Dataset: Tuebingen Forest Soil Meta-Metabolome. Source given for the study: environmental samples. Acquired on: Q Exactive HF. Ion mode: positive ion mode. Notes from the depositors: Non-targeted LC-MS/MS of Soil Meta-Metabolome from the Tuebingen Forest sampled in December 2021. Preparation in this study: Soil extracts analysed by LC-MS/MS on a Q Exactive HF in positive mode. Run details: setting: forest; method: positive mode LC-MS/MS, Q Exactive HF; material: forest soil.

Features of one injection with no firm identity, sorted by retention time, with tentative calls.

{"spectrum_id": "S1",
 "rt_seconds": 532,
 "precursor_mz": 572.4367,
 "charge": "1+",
 "msms": [[55.0549, 8, "C4H7+"], [57.0706, 27, "C4H9+"], [67.0549, 22, "C5H7+"], [69.0705, 14, "C5H9+"], [71.0861, 27, "C5H11+"], [73.0654, 9, "C4H9O+"], [74.0970, 17], [79.0548, 9, "C6H7+"], [81.0704, 35, "C6H9+"], [83.0861, 13, "C6H11+"], [85.1017, 26, "C6H13+"], [87.0445, 7, "C4H7O2+"], [89.0602, 100, "C4H9O2+"], [91.0546, 8, "C7H7+"], [93.0703, 17, "C7H9+"], [95.0859, 35, "C7H11+"], [97.1015, 7, "C7H13+"], [105.0702, 8, "C8H9+"], [107.0858, 16, "C8H11+"], [109.1015, 22, "C8H13+"], [119.0856, 9, "C9H11+"], [121.1013, 19], [123.1169, 10], [131.0856, 7], [133.0862, 33], [133.1013, 11], [135.1168, 14], [145.1011, 10], [147.1168, 11], [149.1324, 8, "C11H17+"], [159.1169, 8], [161.1323, 9, "C12H17+"], [173.1325, 6], [177.1125, 8, "C8H17O4+"], [261.2210, 13, "C18H29O+"], [279.2317, 16, "C18H31O2+"]]}
Call: Likely formula C28H58O10 ([M+NH4]+, ion C28H62NO10+). Class: Organooxygen compounds. This scan alone may not settle the call.
Structure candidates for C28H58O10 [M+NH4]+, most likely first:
38% CCCCCCCCCCOCCOCCOCCOCCOCCOCCOCCOCCOCCO
3% CC(C)CCCCCCCOCCOCCOCCOCCOCCOCCOCCOCCOCCO
59% something else

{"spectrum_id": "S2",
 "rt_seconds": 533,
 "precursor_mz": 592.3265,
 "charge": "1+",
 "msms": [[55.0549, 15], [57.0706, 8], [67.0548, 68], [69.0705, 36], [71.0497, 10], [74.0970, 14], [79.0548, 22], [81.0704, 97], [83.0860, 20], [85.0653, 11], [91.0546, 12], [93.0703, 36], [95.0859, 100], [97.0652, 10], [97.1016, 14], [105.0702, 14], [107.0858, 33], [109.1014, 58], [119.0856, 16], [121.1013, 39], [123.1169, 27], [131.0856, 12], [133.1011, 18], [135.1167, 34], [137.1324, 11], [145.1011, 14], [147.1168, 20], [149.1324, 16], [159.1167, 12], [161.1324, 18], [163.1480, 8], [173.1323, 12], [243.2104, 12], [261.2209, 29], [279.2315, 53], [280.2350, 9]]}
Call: Fragments with one fitting formula: 163.1480 C12H19+, 161.1324 C12H17+, 149.1324 C11H17+, 137.1324 C10H17+, 119.0856 C9H11+, 109.1014 C8H13+, 107.0858 C8H11+, 105.0702 C8H9+, 97.1016 C7H13+, 97.0652 C6H9O+, 95.0859 C7H11+, 93.0703 C7H9+, 91.0546 C7H7+, 85.0653 C5H9O+, 83.0860 C6H11+, 81.0704 C6H9+, 79.0548 C6H7+, 74.0970 C4H12N+.

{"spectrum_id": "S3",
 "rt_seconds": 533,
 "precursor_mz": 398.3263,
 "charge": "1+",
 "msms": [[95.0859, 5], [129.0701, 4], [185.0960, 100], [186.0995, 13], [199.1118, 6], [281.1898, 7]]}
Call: Formula candidates: C23H44NO4+ (score 0.83, explains 79%). The first would be C23H43NO4 as [M+H]+. If C23H44NO4+: fragments: 199.1118 C14H15O+, 185.0960 C13H13O+, 129.0701 C10H9+, 95.0859 C7H11+.

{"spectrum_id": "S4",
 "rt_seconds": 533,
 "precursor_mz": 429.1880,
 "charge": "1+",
 "msms": [[95.0859, 6, "C7H11+"], [107.0858, 4, "C8H11+"], [119.0856, 5, "C9H11+"], [121.1013, 5], [133.1011, 4], [147.0803, 21], [161.0959, 29, "C11H13O+"], [175.1117, 7, "C12H15O+"], [185.1323, 5, "C14H17+"], [187.1117, 5, "C13H15O+"], [213.1273, 8, "C15H17O+"], [241.1947, 15, "C18H25+"], [251.1791, 6, "C19H23+"], [254.1661, 46, "C18H22O+•"], [255.1699, 10], [269.1895, 100, "C19H25O+"], [270.1931, 23], [297.1846, 6, "C20H25O2+"], [315.1950, 35, "C20H27O3+"], [316.1986, 9]]}
Call: Ion formula probably C22H30NaO7+. Another ion of the same compound would help confirm this.

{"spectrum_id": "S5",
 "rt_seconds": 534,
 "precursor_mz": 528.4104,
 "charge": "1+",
 "msms": [[57.0705, 28, "C4H9+"], [71.0861, 28, "C5H11+"], [73.0654, 7, "C4H9O+"], [74.0970, 11], [81.0704, 4, "C6H9+"], [83.0860, 5, "C6H11+"], [85.1017, 26, "C6H13+"], [87.0445, 6, "C4H7O2+"], [89.0601, 100, "C4H9O2+"], [90.0634, 5], [95.0860, 5, "C7H11+"], [133.0859, 34], [177.1120, 8, "C8H17O4+"]]}
Call: Tentatively CCCCCCCCCCOCCOCCOCCOCCOCCOCCOCCOCCO or a related isomer (C26H54O9, [M+NH4]+). Class: Organooxygen compounds.
Structure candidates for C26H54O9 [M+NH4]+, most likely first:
69% CCCCCCCCCCOCCOCCOCCOCCOCCOCCOCCOCCO
31% something else

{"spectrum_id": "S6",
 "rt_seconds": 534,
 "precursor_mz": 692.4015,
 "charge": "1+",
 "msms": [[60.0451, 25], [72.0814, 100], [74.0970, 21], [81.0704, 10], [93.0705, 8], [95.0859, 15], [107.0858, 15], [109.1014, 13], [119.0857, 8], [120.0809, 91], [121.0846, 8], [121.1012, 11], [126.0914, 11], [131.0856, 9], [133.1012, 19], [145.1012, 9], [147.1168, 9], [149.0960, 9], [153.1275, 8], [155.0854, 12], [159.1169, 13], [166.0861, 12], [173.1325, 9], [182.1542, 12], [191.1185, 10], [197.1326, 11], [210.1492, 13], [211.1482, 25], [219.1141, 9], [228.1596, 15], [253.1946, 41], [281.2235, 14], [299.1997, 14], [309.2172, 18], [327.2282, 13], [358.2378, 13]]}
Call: Fragments with one fitting formula: 155.0854 C12H11+, 153.1275 C10H17O+, 126.0914 C7H12NO+, 120.0809 C8H10N+, 119.0857 C9H11+, 109.1014 C8H13+, 107.0858 C8H11+, 95.0859 C7H11+, 81.0704 C6H9+, 74.0970 C4H12N+.

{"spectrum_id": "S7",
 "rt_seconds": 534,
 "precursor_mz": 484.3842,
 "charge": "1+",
 "msms": [[57.0705, 28, "C4H9+"], [69.0704, 6, "C5H9+"], [71.0861, 29, "C5H11+"], [73.0654, 8, "C4H9O+"], [83.0860, 6, "C6H11+"], [85.1016, 27, "C6H13+"], [89.0601, 100, "C4H9O2+"], [90.0634, 5], [95.0858, 4, "C7H11+"], [133.0859, 33], [177.1120, 8, "C8H17O4+"]]}
Call: Likely formula C24H50O8 ([M+NH4]+, ion C24H54NO8+). Class: Organooxygen compounds.
Structure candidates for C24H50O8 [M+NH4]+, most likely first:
44% CCCCCCCCCCOCCOCCOCCOCCOCCOCCOCCO
56% something else

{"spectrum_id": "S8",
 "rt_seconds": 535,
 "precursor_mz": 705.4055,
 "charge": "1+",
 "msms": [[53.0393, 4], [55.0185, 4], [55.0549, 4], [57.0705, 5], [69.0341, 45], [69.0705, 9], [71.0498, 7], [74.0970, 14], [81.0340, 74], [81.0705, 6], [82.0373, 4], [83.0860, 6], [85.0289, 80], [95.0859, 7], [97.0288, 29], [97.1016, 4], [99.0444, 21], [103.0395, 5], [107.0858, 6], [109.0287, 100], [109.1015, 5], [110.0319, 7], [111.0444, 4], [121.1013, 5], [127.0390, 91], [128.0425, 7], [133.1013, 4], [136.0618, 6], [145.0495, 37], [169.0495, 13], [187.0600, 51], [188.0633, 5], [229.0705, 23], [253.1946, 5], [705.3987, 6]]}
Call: Fragments with one fitting formula: 169.0495 C8H9O4+, 145.0495 C6H9O4+, 136.0618 C5H6N5+, 127.0390 C6H7O3+, 109.1015 C8H13+, 109.0287 C6H5O2+, 107.0858 C8H11+, 99.0444 C5H7O2+, 97.0288 C5H5O2+, 95.0859 C7H11+, 85.0289 C4H5O2+, 83.0860 C6H11+, 81.0705 C6H9+, 81.0340 C5H5O+.

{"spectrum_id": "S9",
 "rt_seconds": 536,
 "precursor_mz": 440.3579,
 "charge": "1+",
 "msms": [[57.0706, 27, "C4H9+"], [69.0705, 9, "C5H9+"], [71.0861, 29, "C5H11+"], [73.0654, 6, "C4H9O+"], [81.0704, 6, "C6H9+"], [83.0860, 7, "C6H11+"], [85.1017, 27, "C6H13+"], [89.0602, 100, "C4H9O2+"], [90.0635, 5], [95.0860, 6, "C7H11+"], [107.0858, 6, "C8H11+"], [109.1014, 5, "C8H13+"], [119.0856, 6, "C9H11+"], [121.1013, 5], [133.0859, 31], [171.1168, 14], [177.1121, 8, "C8H17O4+"]]}
Call: Tentatively CCCCCCCCCCOCCOCCOCCOCCOCCOCCO or a related isomer (C22H46O7, [M+NH4]+). Class: Organooxygen compounds.
Structure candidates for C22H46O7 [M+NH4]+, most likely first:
60% CCCCCCCCCCOCCOCCOCCOCCOCCOCCO
6% CC(C)CCCCCCCOCCOCCOCCOCCOCCOCCO
34% something else

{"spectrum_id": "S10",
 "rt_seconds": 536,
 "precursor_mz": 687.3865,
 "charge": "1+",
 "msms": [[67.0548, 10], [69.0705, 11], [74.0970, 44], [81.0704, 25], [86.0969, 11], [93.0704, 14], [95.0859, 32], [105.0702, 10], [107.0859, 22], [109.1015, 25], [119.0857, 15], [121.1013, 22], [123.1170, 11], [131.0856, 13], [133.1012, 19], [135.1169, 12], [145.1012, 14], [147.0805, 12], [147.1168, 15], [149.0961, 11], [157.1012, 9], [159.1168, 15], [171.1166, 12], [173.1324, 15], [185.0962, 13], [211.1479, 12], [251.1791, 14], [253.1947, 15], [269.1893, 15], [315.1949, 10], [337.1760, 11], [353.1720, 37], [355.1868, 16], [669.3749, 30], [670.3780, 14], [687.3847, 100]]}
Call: Fragments with one fitting formula: 119.0857 C9H11+, 109.1015 C8H13+, 107.0859 C8H11+, 105.0702 C8H9+, 95.0859 C7H11+, 93.0704 C7H9+, 86.0969 C5H12N+, 81.0704 C6H9+, 74.0970 C4H12N+.

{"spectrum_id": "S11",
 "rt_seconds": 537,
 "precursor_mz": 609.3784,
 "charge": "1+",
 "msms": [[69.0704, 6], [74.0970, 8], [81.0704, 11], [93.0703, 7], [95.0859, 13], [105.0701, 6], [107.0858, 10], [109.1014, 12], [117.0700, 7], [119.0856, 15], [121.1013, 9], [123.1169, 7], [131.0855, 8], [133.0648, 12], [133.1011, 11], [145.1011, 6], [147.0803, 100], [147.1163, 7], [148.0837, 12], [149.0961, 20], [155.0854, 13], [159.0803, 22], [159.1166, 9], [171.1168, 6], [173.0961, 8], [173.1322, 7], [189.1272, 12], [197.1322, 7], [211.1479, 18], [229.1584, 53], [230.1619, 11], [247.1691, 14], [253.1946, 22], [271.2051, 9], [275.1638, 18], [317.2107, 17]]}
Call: Formula candidates: C37H53O7+ (score 0.80, explains 87%). The first would be C37H52O7 as [M+H]+. If C37H53O7+: assigned ions: 317.2107 C20H29O3+, 275.1638 C17H23O3+, 271.2051 C19H27O+, 253.1946 C19H25+, 247.1691 C16H23O2+, 229.1584 C16H21O+, 211.1479 C16H19+, 197.1322 C15H17+, 189.1272 C13H17O+, 173.0961 C12H13O+, 159.0803 C11H11O+, 155.0854 C12H11+, 133.0648 C9H9O+, 119.0856 C9H11+, 117.0700 C9H9+, 109.1014 C8H13+, 107.0858 C8H11+, 105.0701 C8H9+, 95.0859 C7H11+, 93.0703 C7H9+, 81.0704 C6H9+, 69.0704 C5H9+.

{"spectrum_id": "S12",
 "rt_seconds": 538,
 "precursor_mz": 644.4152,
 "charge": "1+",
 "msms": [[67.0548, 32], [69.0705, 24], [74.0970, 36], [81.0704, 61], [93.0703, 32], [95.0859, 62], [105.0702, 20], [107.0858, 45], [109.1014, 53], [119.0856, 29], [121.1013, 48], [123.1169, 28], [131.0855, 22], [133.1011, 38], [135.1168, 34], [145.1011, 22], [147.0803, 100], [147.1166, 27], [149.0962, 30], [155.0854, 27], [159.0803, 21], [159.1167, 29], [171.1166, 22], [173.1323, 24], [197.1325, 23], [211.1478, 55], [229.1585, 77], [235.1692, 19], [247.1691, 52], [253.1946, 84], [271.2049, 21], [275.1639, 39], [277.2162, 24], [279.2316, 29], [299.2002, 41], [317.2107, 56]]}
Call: Fragments with one fitting formula: 159.0803 C11H11O+, 155.0854 C12H11+, 119.0856 C9H11+, 109.1014 C8H13+, 107.0858 C8H11+, 105.0702 C8H9+, 95.0859 C7H11+, 93.0703 C7H9+, 81.0704 C6H9+, 74.0970 C4H12N+.

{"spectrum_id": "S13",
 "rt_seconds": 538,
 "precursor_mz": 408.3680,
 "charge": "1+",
 "msms": [[57.0705, 13, "C4H9+"], [69.0705, 12, "C5H9+"], [74.0970, 100], [75.1003, 5], [81.0704, 7, "C6H9+"], [83.0860, 5, "C6H11+"], [95.0859, 7, "C7H11+"], [107.0858, 5, "C8H11+"], [109.1015, 5, "C8H13+"], [121.1013, 4]]}
Call: Ion formula probably C22H50NO5+. This spectrum alone may not be enough to confirm it.

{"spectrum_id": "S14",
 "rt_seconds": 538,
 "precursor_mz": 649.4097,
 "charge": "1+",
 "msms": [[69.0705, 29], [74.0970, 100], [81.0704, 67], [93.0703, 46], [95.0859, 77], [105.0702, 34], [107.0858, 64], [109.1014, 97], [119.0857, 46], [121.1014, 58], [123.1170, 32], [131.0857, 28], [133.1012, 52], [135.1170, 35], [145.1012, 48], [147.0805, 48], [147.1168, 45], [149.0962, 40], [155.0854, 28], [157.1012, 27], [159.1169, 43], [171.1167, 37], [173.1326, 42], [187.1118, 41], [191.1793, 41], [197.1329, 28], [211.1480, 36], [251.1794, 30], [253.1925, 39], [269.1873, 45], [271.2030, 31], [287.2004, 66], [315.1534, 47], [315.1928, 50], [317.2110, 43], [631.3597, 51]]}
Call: Fragments with one fitting formula: 155.0854 C12H11+, 119.0857 C9H11+, 109.1014 C8H13+, 107.0858 C8H11+, 105.0702 C8H9+, 95.0859 C7H11+, 93.0703 C7H9+, 81.0704 C6H9+.

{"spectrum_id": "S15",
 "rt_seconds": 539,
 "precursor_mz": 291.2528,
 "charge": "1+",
 "msms": [[55.0549, 16, "C4H7+"], [57.0705, 47, "C4H9+"], [67.0548, 24, "C5H7+"], [69.0705, 28, "C5H9+"], [71.0861, 44, "C5H11+"], [81.0704, 41, "C6H9+"], [83.0861, 18, "C6H11+"], [85.1017, 28, "C6H13+"], [89.0601, 100], [93.0702, 29, "C7H9+"], [95.0859, 50, "C7H11+"], [97.0651, 23, "C6H9O+"], [105.0702, 22, "C8H9+"], [107.0495, 20], [107.0858, 42, "C8H11+"], [109.1015, 43, "C8H13+"], [119.0855, 24, "C9H11+"], [121.1013, 40], [123.0441, 33], [123.0805, 23, "C8H11O+"], [123.1169, 21], [133.1013, 19], [135.0805, 18], [145.1011, 21], [147.1169, 21], [149.0961, 18], [159.1165, 23], [171.0801, 19], [171.1168, 21], [175.1116, 23], [199.1479, 16], [201.1642, 16], [227.1427, 44], [229.1586, 43], [245.1535, 39], [247.1693, 69]]}
Call: Ion formula probably C16H35O4+.

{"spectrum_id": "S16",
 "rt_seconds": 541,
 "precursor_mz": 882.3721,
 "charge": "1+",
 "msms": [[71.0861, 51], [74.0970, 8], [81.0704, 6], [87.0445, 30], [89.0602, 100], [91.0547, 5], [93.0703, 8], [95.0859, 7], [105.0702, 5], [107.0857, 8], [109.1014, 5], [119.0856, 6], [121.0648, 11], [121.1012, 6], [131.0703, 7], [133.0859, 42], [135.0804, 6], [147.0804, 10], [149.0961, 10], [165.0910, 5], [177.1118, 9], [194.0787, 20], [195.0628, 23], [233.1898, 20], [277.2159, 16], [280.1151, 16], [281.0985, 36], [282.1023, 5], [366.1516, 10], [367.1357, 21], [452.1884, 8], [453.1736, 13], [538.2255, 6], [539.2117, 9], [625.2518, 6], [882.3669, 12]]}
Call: Fragments with one fitting formula: 135.0804 C9H11O+, 131.0703 C6H11O3+, 121.0648 C8H9O+, 119.0856 C9H11+, 109.1014 C8H13+, 107.0857 C8H11+, 105.0702 C8H9+, 95.0859 C7H11+, 93.0703 C7H9+, 91.0547 C7H7+, 89.0602 C4H9O2+, 87.0445 C4H7O2+, 81.0704 C6H9+, 74.0970 C4H12N+.
